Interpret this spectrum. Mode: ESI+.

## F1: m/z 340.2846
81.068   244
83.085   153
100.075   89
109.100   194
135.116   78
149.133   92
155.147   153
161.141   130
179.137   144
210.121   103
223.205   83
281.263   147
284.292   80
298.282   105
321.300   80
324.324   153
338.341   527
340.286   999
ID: Ion formula C20H38NO3+; adduct and structure open. Much of the strong signal is not assigned to this ion. Elutes at 7.8 min.

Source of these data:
Source: Homo sapiens
Acquired on: maXis
Study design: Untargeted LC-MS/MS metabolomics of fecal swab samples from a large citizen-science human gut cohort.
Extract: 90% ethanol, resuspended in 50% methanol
Material: feces
Clinical group: unhealthy (not otherwise specified)
Title: AmericanGut3K dataset
